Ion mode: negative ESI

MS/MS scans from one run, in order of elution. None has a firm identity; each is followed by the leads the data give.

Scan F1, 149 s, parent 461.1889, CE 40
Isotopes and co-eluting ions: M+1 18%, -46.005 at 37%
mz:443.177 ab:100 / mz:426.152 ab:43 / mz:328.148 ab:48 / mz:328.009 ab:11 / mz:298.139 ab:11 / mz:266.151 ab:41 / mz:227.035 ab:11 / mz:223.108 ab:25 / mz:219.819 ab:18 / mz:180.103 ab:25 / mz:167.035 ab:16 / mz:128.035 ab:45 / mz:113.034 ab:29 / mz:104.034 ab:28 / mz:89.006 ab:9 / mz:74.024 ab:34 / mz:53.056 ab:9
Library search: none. Tentative formulas, best first: C23H29N2O8-, score 0.11. Precursor loses H2O to 443.177. Small ions: 128.035 C5H6NO3-, 104.034 C3H6NO3-, 74.024 C2H4NO2-. Possible markers: 74.024 (glycinate).

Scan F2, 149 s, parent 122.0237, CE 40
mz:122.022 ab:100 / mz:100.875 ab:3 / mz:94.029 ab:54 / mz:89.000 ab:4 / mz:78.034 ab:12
Likely formula C6H5NO2 ([M-H]-, ion C6H4NO2-).
Assigned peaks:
122.022: precursor
94.029: C5H4NO-
78.034: C5H4N-

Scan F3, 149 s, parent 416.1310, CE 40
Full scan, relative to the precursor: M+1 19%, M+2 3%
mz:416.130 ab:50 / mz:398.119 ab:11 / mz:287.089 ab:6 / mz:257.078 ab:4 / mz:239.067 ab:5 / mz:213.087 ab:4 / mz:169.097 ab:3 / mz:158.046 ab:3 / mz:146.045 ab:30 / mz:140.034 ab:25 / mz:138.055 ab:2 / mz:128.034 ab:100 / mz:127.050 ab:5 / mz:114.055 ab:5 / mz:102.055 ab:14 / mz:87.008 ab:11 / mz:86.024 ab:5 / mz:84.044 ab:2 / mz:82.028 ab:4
Likely formula C16H23N3O10 ([M-H]-, ion C16H22N3O10-).
Assigned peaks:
416.130: precursor
398.119: C16H20N3O9-
239.067: C10H11N2O5-
213.087: C9H13N2O4-
146.045: C5H8NO4-
140.034: C6H6NO3-
128.034: C5H6NO3-
127.050: C5H7N2O2-
114.055: C5H8NO2-
102.055: C4H8NO2-
87.008: C3H3O3-
86.024: C3H4NO2-

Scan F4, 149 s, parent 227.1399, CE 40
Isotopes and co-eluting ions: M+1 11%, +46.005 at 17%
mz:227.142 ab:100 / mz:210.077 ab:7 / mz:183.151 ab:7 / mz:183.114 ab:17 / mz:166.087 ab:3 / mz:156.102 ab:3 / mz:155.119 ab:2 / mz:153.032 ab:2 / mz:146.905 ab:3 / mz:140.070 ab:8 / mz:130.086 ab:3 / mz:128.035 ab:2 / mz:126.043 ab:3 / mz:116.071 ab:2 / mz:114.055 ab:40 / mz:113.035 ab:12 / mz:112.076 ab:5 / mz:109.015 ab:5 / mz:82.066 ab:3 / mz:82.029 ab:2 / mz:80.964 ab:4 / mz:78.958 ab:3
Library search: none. No formula scored well. Small ions: 156.102 C8H14NO2-, 114.055 C5H8NO2-, 82.066 C5H8N-, 82.029 C4H4NO-.

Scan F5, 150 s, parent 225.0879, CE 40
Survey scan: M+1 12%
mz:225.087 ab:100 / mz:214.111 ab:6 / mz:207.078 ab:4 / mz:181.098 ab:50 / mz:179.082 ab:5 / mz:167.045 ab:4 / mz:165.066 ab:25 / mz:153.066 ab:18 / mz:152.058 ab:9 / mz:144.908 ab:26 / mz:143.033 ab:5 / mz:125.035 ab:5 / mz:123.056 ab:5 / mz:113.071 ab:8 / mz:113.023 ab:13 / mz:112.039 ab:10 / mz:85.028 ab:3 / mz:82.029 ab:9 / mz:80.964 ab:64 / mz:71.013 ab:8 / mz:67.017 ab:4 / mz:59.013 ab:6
Composition C10H13N2O4-; not identified further. Likely class: Carboxylic acids and derivatives.
Assigned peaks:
225.087: precursor
181.098: C9H13N2O2-
179.082: C9H11N2O2-
167.045: C7H7N2O3-
165.066: C8H9N2O2-
153.066: C7H9N2O2-
143.033: C6H7O4-
125.035: C5H5N2O2-
123.056: C6H7N2O-
113.071: C5H9N2O-
113.023: C5H5O3-
112.039: C5H6NO2-
85.028: C4H5O2-
82.029: C4H4NO-
71.013: C3H3O2-
67.017: C4H3O-
59.013: C2H3O2-

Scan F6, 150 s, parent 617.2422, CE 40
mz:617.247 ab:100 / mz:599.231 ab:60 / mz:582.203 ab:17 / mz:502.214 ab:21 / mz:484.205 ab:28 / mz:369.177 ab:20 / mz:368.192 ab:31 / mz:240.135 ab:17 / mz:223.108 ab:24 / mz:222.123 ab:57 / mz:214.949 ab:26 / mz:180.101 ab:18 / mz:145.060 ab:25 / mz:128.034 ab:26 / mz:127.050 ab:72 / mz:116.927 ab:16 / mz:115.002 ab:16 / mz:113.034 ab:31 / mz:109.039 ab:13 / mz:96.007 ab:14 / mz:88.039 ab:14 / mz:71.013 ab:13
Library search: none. No formula scored well. Precursor loses H2O + NH3 to 582.203. Small ions: 145.060 C5H9N2O3-, 128.034 C5H6NO3-, 115.002 C4H3O4-, 88.039 C3H6NO2-, 71.013 C3H3O2-.

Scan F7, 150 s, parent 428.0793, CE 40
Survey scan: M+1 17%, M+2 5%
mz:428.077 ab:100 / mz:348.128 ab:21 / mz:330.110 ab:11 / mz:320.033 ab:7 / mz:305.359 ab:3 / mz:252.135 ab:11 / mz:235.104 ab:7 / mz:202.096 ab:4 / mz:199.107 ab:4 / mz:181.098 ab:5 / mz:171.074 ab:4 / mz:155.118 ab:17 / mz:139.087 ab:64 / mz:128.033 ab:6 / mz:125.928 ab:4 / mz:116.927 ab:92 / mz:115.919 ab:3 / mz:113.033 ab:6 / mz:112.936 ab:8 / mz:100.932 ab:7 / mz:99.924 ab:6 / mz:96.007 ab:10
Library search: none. No formula scored well. Small ions: 155.118 C8H15N2O-, 113.033 C4H5N2O2-.

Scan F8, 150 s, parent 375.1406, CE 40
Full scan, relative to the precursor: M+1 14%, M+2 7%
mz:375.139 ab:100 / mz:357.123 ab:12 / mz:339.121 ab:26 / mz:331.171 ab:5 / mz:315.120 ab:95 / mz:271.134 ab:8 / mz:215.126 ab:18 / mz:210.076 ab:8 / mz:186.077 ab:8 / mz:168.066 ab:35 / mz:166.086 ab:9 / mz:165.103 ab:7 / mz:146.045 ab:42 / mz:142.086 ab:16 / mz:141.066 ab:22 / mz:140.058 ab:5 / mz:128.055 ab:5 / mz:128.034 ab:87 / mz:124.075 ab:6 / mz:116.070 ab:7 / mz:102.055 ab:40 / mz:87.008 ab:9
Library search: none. No formula scored well. Small ions: 128.034 C5H6NO3-, 116.070 C5H10NO2-, 102.055 C4H8NO2-, 87.008 C3H3O3-.
